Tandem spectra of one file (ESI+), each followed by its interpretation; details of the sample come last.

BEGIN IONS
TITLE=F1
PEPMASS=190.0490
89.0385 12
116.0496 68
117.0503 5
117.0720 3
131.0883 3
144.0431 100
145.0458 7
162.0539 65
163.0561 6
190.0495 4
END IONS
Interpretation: Tentatively Kynurenic acid, O=C(O)c1cc(=O)c2ccccc2[nH]1 or a related isomer (C10H7NO3, [M+H]+). Likely class: Quinolines and derivatives. Observed at 201 s.
Possible structures for C10H7NO3 [M+H]+ (probability): Kynurenic acid, O=C(O)c1cc(=O)c2ccccc2[nH]1 (48%); 8-hydroxy-2-quinolinecarboxylic acid, O=C(O)c1ccc2cccc(O)c2n1 (5%); something else (47%)
Assigned peaks: 190.0495 = precursor; 162.0539 = C9H8NO2+; 144.0431 = C9H6NO+; 116.0496 = C8H6N+; 89.0385 = C7H5+

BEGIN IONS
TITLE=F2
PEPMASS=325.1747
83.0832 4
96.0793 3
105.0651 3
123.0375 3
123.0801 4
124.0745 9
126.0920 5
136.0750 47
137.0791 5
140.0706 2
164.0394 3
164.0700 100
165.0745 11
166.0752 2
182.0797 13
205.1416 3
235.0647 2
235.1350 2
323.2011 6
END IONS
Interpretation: Tentative composition C16H25N2O5+. A better scan would help confirm this. Observed at 194 s.
Assigned peaks: 182.0797 = C9H12NO3+; 164.0700 = C9H10NO2+; 136.0750 = C8H10NO+; 124.0745 = C7H10NO+

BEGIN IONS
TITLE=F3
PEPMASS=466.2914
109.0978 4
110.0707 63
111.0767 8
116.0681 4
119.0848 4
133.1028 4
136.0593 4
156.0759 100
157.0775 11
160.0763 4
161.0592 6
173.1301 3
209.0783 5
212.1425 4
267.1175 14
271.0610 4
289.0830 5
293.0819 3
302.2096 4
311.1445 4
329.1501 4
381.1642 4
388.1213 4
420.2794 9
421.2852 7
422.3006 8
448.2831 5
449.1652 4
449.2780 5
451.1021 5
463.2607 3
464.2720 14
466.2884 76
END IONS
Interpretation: Tentative composition C24H40N3O6+. Observed at 229 s.
Assigned peaks: 466.2884 = precursor; 422.3006 = C23H40N3O4+; 420.2794 = C23H38N3O4+; 302.2096 = C19H28NO2+; 209.0783 = C11H13O4+; 161.0592 = C10H9O2+; 156.0759 = C6H10N3O2+; 136.0593 = C4H10NO4+; 119.0848 = C9H11+; 110.0707 = C5H8N3+

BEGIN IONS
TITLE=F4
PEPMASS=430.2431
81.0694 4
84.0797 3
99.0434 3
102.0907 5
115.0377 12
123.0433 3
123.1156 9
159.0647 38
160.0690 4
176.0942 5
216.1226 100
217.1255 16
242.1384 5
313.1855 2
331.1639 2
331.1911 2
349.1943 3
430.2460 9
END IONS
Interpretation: Likely COC(=O)CCC(=O)OCCN1C(C)(C)CC(OC(=O)CCC(=O)OC)CC1(C)C (C21H35NO8, [M+H]+). Likely class: Carboxylic acids and derivatives. Observed at 208 s.
Possible structures for C21H35NO8 [M+H]+ (probability): COC(=O)CCC(=O)OCCN1C(C)(C)CC(OC(=O)CCC(=O)OC)CC1(C)C (78%); something else (22%)
Assigned peaks: 242.1384 = C12H20NO4+; 216.1226 = C10H18NO4+; 159.0647 = C7H11O4+; 123.1156 = C9H15+; 115.0377 = C5H7O3+; 102.0907 = C5H12NO+

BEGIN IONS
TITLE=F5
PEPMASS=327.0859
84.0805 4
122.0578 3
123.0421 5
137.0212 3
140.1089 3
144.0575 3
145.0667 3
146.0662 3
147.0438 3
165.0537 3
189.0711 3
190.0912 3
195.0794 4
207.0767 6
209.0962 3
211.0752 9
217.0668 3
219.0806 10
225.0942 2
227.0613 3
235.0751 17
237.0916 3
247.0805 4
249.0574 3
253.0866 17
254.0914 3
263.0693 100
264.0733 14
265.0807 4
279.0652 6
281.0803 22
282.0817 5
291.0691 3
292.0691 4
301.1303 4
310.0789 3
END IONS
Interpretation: Ion C18H15O6+, likely [M+H]+ of C18H14O6; structure open. Observed at 176 s.
Assigned peaks: 281.0803 = C17H13O4+; 279.0652 = C17H11O4+; 263.0693 = C17H11O3+; 235.0751 = C16H11O2+; 211.0752 = C14H11O2+; 195.0794 = C14H11O+; 123.0421 = C7H7O2+

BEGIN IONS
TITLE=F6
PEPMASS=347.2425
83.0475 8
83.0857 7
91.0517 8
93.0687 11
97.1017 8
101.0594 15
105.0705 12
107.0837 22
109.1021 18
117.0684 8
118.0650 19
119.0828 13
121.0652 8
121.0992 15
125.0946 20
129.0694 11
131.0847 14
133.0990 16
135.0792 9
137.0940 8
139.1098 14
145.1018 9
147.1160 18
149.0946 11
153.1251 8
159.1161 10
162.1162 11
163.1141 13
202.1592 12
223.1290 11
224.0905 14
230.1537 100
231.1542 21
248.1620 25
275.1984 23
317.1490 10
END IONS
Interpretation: Tentative composition C18H35O6+. A better scan would help confirm this. Observed at 230 s.

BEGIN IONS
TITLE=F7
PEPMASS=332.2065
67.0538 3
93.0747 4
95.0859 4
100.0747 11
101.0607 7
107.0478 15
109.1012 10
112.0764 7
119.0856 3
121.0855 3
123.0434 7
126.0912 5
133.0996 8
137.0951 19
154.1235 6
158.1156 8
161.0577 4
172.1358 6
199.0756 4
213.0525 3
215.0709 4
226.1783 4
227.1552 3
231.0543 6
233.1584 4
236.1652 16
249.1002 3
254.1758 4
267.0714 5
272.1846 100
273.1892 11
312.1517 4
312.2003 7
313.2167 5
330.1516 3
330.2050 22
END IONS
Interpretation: Ion C16H30NO6+, likely [M+H]+ of C16H29NO6; structure open. Observed at 185 s.
Assigned peaks: 272.1846 = C14H26NO4+; 158.1156 = C8H16NO2+; 137.0951 = C9H13O+; 133.0996 = C10H13+; 126.0912 = C7H12NO+; 123.0434 = C7H7O2+; 109.1012 = C8H13+; 107.0478 = C7H7O+; 100.0747 = C5H10NO+; 95.0859 = C7H11+

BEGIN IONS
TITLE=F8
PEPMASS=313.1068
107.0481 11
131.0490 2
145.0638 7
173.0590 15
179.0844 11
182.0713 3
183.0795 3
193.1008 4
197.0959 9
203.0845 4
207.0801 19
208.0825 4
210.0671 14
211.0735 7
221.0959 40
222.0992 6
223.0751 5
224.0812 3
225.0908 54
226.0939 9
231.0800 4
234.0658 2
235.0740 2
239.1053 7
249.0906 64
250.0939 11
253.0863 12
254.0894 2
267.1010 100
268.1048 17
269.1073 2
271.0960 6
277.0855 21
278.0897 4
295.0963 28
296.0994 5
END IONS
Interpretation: Ion C18H17O5+, likely [M+H]+ of C18H16O5; structure open. Observed at 222 s.
Assigned peaks: 295.0963 = C18H15O4+; 277.0855 = C18H13O3+; 271.0960 = C16H15O4+; 267.1010 = C17H15O3+; 249.0906 = C17H13O2+; 239.1053 = C16H15O2+; 225.0908 = C15H13O2+; 223.0751 = C15H11O2+; 221.0959 = C16H13O+; 211.0735 = C14H11O2+; 207.0801 = C15H11O+; 197.0959 = C14H13O+; 179.0844 = C14H11+; 173.0590 = C11H9O2+; 145.0638 = C10H9O+; 107.0481 = C7H7O+

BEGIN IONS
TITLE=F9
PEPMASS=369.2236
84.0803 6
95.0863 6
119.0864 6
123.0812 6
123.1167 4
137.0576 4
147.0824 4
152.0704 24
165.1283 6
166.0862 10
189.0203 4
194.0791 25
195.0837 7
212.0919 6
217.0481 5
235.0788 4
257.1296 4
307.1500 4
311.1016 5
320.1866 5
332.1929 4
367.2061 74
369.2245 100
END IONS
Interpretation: Tentative composition C18H34NaO6+. A better scan would help confirm this. Observed at 232 s.

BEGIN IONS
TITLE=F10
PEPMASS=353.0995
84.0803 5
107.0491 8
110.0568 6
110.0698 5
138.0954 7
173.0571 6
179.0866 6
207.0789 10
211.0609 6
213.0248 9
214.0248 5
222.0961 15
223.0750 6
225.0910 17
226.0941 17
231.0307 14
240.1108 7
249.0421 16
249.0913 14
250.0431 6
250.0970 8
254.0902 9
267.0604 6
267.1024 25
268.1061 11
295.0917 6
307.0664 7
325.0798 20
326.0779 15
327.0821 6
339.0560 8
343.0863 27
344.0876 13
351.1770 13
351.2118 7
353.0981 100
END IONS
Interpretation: Low-mass fragments fit 107.0491 C7H7O+, 84.0803 C5H10N+. Often a marker: 84.0803 (lysine or pipecolate immonium); isomers are possible. Observed at 223 s.

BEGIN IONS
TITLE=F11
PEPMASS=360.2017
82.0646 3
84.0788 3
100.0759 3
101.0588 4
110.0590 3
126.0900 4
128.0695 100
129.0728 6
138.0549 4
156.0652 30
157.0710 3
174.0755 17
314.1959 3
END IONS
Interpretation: Ion C17H30NO7+, likely [M+H]+ of C17H29NO7; structure open. Likely class: Carboxylic acids and derivatives. Observed at 186 s.
Assigned peaks: 174.0755 = C7H12NO4+; 156.0652 = C7H10NO3+; 128.0695 = C6H10NO2+; 126.0900 = C7H12NO+

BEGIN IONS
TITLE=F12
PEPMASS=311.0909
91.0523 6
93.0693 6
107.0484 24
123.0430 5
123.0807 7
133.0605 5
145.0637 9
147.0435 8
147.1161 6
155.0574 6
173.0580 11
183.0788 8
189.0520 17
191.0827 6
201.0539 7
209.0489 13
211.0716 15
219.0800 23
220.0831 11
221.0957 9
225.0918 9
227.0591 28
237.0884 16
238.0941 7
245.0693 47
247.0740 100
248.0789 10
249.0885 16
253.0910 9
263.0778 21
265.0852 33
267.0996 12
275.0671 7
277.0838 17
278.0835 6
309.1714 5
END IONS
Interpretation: Ion C18H15O5+, likely [M+H]+ of C18H14O5; structure open. Observed at 213 s.
Assigned peaks: 275.0671 = C18H11O3+; 267.0996 = C17H15O3+; 265.0852 = C17H13O3+; 249.0885 = C17H13O2+; 247.0740 = C17H11O2+; 237.0884 = C16H13O2+; 221.0957 = C16H13O+; 219.0800 = C16H11O+; 201.0539 = C12H9O3+; 191.0827 = C15H11+; 189.0520 = C11H9O3+; 183.0788 = C13H11O+; 173.0580 = C11H9O2+; 147.0435 = C9H7O2+; 145.0637 = C10H9O+; 123.0430 = C7H7O2+; 107.0484 = C7H7O+; 93.0693 = C7H9+; 91.0523 = C7H7+

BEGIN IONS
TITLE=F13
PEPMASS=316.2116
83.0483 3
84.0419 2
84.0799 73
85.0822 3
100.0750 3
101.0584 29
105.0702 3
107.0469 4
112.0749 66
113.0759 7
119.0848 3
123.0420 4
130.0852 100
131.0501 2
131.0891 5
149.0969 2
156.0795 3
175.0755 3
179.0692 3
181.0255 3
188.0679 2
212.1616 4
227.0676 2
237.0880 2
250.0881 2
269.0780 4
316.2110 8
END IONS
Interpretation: Ion C16H30NO5+, likely [M+H]+ of C16H29NO5; structure open. Observed at 191 s.
Assigned peaks: 316.2110 = precursor; 212.1616 = C12H22NO2+; 130.0852 = C6H12NO2+; 112.0749 = C6H10NO+; 101.0584 = C5H9O2+; 84.0799 = C5H10N+

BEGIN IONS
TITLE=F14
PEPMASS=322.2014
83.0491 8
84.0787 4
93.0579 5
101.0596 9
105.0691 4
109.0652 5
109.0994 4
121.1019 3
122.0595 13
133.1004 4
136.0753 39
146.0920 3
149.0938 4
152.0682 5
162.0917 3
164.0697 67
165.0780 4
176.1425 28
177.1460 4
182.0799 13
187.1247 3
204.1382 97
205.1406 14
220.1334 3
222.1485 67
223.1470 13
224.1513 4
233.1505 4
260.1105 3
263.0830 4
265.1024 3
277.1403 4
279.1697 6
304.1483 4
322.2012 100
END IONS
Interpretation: Tentative composition C18H28NO4+. Observed at 191 s.
Possible structures for C18H27NO4 [M+H]+ (probability): CCCCCCC1=CC(=NOC(=O)CCCOC)C(C)=CC1=O (12%); something else (88%)
Assigned peaks: 322.2012 = precursor; 223.1470 = C17H19+; 222.1485 = C13H20NO2+; 204.1382 = C13H18NO+; 182.0799 = C9H12NO3+; 176.1425 = C12H18N+; 164.0697 = C9H10NO2+; 152.0682 = C8H10NO2+; 149.0938 = C10H13O+; 136.0753 = C8H10NO+; 122.0595 = C7H8NO+; 109.0652 = C7H9O+; 101.0596 = C5H9O2+; 83.0491 = C5H7O+

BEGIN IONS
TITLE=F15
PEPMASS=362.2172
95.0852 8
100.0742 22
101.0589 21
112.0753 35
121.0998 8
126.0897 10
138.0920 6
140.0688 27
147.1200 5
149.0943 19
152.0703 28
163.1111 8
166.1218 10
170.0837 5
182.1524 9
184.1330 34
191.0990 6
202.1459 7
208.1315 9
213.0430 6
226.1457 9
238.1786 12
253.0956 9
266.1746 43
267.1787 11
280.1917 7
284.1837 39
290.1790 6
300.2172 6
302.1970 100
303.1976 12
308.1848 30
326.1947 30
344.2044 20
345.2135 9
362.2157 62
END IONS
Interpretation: Ion C17H32NO7+, likely [M+H]+ of C17H31NO7; structure open. Observed at 181 s.
Assigned peaks: 362.2157 = precursor; 344.2044 = C17H30NO6+; 326.1947 = C17H28NO5+; 308.1848 = C17H26NO4+; 284.1837 = C15H26NO4+; 266.1746 = C15H24NO3+; 238.1786 = C14H24NO2+; 184.1330 = C10H18NO2+; 182.1524 = C11H20NO+; 166.1218 = C10H16NO+; 163.1111 = C11H15O+; 152.0703 = C8H10NO2+; 149.0943 = C10H13O+; 140.0688 = C7H10NO2+; 126.0897 = C7H12NO+; 121.0998 = C9H13+; 112.0753 = C6H10NO+; 101.0589 = C5H9O2+; 100.0742 = C5H10NO+; 95.0852 = C7H11+

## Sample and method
Sample origin: Ceratotherium simum simum
Instrument: maXis
Preparation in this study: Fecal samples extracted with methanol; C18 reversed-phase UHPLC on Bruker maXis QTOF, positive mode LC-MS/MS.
This injection: method: C18 UHPLC, Bruker maXis QTOF, positive mode; material: feces; extract: methanol
Title: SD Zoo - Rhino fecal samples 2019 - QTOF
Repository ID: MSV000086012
